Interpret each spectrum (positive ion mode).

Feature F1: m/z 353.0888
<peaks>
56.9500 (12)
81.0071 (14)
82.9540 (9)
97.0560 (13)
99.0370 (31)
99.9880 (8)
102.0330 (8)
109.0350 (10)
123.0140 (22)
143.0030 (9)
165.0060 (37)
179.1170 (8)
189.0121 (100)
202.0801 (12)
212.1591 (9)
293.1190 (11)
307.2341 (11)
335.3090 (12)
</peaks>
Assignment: No confident formula. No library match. Retention time: 11.0 min.

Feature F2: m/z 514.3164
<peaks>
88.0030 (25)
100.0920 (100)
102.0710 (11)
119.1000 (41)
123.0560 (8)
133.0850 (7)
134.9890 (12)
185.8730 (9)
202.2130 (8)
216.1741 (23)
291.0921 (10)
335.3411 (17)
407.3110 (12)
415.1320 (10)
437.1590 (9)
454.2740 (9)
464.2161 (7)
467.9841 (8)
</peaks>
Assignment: Best ion formula, uncertain: C30H44NO6+. Much of the strong signal is not assigned to this ion. Retention time: 11.0 min.

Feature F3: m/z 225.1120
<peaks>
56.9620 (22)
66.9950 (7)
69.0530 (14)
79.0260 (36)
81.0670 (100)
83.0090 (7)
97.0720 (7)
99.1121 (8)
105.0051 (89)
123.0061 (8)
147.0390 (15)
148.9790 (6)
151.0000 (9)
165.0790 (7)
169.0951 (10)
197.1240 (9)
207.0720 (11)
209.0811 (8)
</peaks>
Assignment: Composition C12H17O4+; not identified further. This scan alone may not settle the call. Retention time: 11.0 min.

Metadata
Sample origin: Homo sapiens
MS platform: Orbitrap Eclipse
This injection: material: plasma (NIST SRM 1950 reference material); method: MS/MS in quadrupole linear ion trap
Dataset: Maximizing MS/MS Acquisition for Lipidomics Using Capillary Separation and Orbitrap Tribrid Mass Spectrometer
Tags: lipidomics, nanoLC, tribrid instrument
